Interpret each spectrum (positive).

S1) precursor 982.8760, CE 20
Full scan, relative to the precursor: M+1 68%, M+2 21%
263.2383;9 <C18H31O+>
349.1855;8
599.5056;69 <C39H67O4+>
600.5083;33
601.5178;8 <C39H69O4+>
683.5913;5
685.6106;100 <C45H81O4+>
686.6113;49
687.6214;16
689.6516;4
965.8207;7
965.8680;12
966.8423;7 <C62H112NO6+>
966.8779;6
982.8845;41 <precursor>
-> Composition C63H116NO6+; not identified further. Likely class: Glycerolipids. This scan alone may not settle the call. Confidence 0.97. tR 10.0 min.

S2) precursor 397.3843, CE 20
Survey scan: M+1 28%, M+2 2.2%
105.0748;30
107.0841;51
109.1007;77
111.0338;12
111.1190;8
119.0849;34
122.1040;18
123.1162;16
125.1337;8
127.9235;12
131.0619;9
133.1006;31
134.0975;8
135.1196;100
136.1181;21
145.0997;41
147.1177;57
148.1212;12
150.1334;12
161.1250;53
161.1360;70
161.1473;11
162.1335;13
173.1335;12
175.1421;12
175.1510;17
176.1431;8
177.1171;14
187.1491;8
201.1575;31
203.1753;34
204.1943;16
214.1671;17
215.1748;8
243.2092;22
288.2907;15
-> Composition C29H49+; not identified further. Possibly formed in the source. Much of the strong signal is not assigned to this ion. tR 10.1 min.

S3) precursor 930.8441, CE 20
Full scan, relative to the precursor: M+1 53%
121.1023;10
142.1366;4
189.1565;4
473.2346;6
575.4998;19 <C37H67O4+>
575.5289;11 <C37H69NO3+•>
576.5085;24 <C37H68O4+•>
601.5037;53 <C38H67NO4+•>
602.5106;11 <C38H68NO4+>
602.5355;22 <C35H72NO6+>
603.5212;13 <C38H69NO4+•>
631.5592;36
632.5541;16
632.5776;14 <C41H76O4+•>
633.5892;100
634.5896;51
635.5770;9
635.6246;4
657.5575;15
657.6104;14
658.2765;5
658.5870;6
658.6311;5 <C40H84NO5+>
913.8300;7
930.8484;52 <precursor>
-> Composition C59H112NO6+; not identified further. Likely class: Glycerolipids. Confidence 0.96. tR 9.9 min.

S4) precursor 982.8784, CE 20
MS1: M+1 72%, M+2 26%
123.1107;5
193.1481;8
245.2286;5
263.2320;4
599.5046;68 <C39H67O4+>
600.4949;26 <C38H66NO4+>
600.5306;13
601.5117;6
685.6103;100 <C45H81O4+>
686.6191;62 <C45H82O4+•>
687.6169;23 <C44H81NO4+•>
965.8340;14
965.8803;5
966.8466;14 <C62H112NO6+>
982.8819;54 <precursor>
-> Composition C63H116NO6+; not identified further. Likely class: Glycerolipids. This scan alone may not settle the call. Confidence 0.97. tR 9.9 min.

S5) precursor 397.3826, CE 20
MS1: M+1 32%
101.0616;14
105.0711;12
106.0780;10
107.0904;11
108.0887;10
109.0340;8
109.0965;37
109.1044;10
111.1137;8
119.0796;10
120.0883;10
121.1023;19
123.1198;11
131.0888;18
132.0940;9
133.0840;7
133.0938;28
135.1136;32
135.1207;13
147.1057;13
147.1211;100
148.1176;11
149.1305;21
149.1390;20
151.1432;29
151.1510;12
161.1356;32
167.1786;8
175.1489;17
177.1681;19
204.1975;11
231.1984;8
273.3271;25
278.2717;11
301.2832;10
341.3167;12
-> Ion formula probably C29H49+. Possibly formed in the source. Much of the strong signal is not assigned to this ion. tR 10.1 min.

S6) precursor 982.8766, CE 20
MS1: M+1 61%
263.2384;4 <C18H31O+>
337.2672;11
599.5013;74 <C39H67O4+>
600.5002;33 <C38H66NO4+>
604.7618;5
685.6074;100
686.6230;38 <C45H82O4+•>
687.6190;16 <C44H81NO4+•>
688.6232;4
688.6562;5 <C45H86NO3+>
965.7673;9
965.8322;7
966.8593;7
967.8719;7
982.8755;35 <precursor>
-> Composition C63H116NO6+; not identified further. Likely class: Glycerolipids. Confidence 0.99. tR 10.0 min.

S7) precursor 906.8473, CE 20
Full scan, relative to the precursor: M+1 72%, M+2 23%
190.8604;4
265.2550;10
267.2850;6
551.5201;6
577.4883;51
577.5172;100 <C37H69O4+>
578.3412;4
578.4874;9
578.5276;42
578.9913;5
579.5137;10
580.5047;9
605.5456;35
605.5942;5
606.5518;26
606.5728;10
607.5609;96
608.5685;44
633.5829;86 <C41H77O4+>
634.5815;40 <C40H76NO4+>
635.5898;6
845.7827;4
906.8487;19 <precursor>
-> Composition C57H112NO6+; not identified further. Likely class: Glycerolipids. This scan alone may not settle the call. Confidence 0.96. tR 10.1 min.

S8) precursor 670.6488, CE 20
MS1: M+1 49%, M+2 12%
109.1021;8 <C8H13+>
111.1160;6 <C8H15+>
121.1040;9
135.1202;18
149.1355;5
161.1323;24 <C12H17+>
165.1600;5
175.1500;9
187.1427;4
201.1623;5
215.1838;11
257.2267;4 <C19H29+>
261.2526;14
287.2690;4
315.3105;4
338.8670;9
397.3817;100 <C29H49+>
398.3880;53 <C29H50+•>
-> [M+NH4]+ of C45H80O2; probably SE 29:1/16:0, CCCCCCCCCCCCCCCC(=O)OC1CCC2(C)C(=CCC3C2CCC2(C)C(C(C)CCC(CC)C(C)C)CCC32)C1 or a near isomer. Likely class: Steroids and steroid derivatives. Confidence 0.76. tR 10.1 min.
Structure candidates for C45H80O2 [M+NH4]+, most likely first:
- SE 29:1/16:0, CCCCCCCCCCCCCCCC(=O)OC1CCC2(C)C(=CCC3C2CCC2(C)C(C(C)CCC(CC)C(C)C)CCC32)C1 (22%)
- none of these (78%)

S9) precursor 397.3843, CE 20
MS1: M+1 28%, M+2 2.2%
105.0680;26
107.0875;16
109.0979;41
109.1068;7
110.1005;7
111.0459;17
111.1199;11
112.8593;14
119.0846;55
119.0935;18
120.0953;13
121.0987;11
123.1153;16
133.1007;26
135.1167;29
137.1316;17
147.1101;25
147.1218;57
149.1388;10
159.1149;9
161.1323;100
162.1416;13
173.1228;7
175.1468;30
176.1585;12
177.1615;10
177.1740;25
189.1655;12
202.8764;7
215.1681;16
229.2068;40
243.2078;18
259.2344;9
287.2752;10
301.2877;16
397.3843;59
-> Composition C29H49+; not identified further. Possibly formed in the source. tR 10.1 min.

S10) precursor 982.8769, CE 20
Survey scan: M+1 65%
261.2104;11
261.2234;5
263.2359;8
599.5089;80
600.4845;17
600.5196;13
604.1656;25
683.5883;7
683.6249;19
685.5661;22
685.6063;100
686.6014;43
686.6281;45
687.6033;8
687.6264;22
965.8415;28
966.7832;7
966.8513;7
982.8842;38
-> Composition C63H116NO6+; not identified further. This scan alone may not settle the call. tR 10.0 min.

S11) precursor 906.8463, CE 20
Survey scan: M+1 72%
109.1067;4
123.1218;5
163.1493;5 <C12H19+>
179.1710;6
239.2339;5
265.2496;7
321.2759;7
451.3482;5
577.5272;100
578.5060;21
578.5373;15
579.5226;5
605.5433;29
605.5649;10
606.5404;7
606.5656;10
607.5668;63 <C39H75O4+>
607.5997;9 <C40H79O3+>
608.5573;15 <C38H74NO4+>
608.5920;15
633.5826;83 <C41H77O4+>
634.5760;52 <C40H76NO4+>
635.5859;8
635.7076;4 <C44H91O+>
661.5944;5
691.6335;9
889.8554;4
906.8571;16 <precursor>
-> Composition C57H112NO6+; not identified further. Likely class: Glycerolipids. This scan alone may not settle the call. Confidence 0.95. tR 10.2 min.

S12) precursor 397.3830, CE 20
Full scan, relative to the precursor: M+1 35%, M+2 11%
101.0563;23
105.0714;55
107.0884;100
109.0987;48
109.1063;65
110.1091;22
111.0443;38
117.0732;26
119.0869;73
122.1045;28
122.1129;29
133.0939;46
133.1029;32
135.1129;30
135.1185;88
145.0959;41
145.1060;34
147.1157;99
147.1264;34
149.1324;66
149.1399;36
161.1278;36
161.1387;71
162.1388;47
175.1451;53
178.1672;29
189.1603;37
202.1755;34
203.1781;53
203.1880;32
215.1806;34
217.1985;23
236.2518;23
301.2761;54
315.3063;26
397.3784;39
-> Composition C29H49+; not identified further. Possibly formed in the source. Much of the strong signal is not assigned to this ion. tR 10.2 min.

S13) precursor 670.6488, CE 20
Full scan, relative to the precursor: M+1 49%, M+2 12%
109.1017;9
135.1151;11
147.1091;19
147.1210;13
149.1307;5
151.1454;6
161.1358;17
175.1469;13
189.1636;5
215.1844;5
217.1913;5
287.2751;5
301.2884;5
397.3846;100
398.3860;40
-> [M+NH4]+ of C45H80O2; probably SE 29:1/16:0, CCCCCCCCCCCCCCCC(=O)OC1CCC2(C)C(=CCC3C2CCC2(C)C(C(C)CCC(CC)C(C)C)CCC32)C1 or a near isomer. tR 10.2 min.

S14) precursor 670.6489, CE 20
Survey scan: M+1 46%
109.1003;4 <C8H13+>
135.1114;5
147.1167;22 <C11H15+>
148.1144;4
149.1383;6
151.1502;12
161.1377;6
162.1389;5
165.1657;8
179.1789;10 <C13H23+>
201.1614;8
203.1776;5
247.2505;6
261.2615;5
275.2681;6
287.2767;5
302.2816;5
397.3828;100 <C29H49+>
397.4088;18
397.4754;5
398.3824;46
-> [M+NH4]+ of C45H80O2; probably SE 29:1/16:0, CCCCCCCCCCCCCCCC(=O)OC1CCC2(C)C(=CCC3C2CCC2(C)C(C(C)CCC(CC)C(C)C)CCC32)C1 or a near isomer. Confidence 0.76. tR 10.2 min.
Structure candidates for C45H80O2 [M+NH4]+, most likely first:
- SE 29:1/16:0, CCCCCCCCCCCCCCCC(=O)OC1CCC2(C)C(=CCC3C2CCC2(C)C(C(C)CCC(CC)C(C)C)CCC32)C1 (24%)
- CCCCCCCCCCCCCCCCC(=O)OC1CCC2(C)C(=CCC3C2CCC2(C)C(C(C)CCC(C)C(C)C)CCC32)C1 (10%)
- CCCCCCCCCCCCCCCCCC(=O)OC1CCC2(C)C(=CCC3C2CCC2(C)C(CCCCCCCC)CCC32)C1 (3%)
- none of these (63%)

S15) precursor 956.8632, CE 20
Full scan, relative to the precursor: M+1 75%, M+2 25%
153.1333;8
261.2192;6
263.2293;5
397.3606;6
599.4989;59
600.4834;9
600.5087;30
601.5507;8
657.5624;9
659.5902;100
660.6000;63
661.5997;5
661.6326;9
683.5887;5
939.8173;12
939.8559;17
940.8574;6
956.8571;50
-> Composition C61H114NO6+; not identified further. This scan alone may not settle the call. tR 10.0 min.

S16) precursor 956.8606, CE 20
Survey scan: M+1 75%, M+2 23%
261.2196;4 <C18H29O+>
263.2371;8 <C18H31O+>
599.5014;63 <C39H67O4+>
600.5121;27 <C39H68O4+•>
601.5102;4
659.5865;100 <C42H77NO4+•>
659.6093;48
660.5931;38 <C42H78NO4+>
660.6233;18
660.7933;5
661.6100;16 <C43H81O4+>
662.6180;4
939.8366;10 <C61H111O6+>
940.8286;12 <C60H110NO6+>
940.8696;4
956.8544;36 <precursor>
-> Composition C61H114NO6+; not identified further. Likely class: Glycerolipids. This scan alone may not settle the call. Confidence 0.95. tR 10.0 min.

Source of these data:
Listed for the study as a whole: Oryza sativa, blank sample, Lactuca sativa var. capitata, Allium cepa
Mass spectrometer: Waters Xevo G2 Q-Tof
Sample: organism: Triticum aestivum; cultivar: Norin 61; tissue: Endosperm
Study: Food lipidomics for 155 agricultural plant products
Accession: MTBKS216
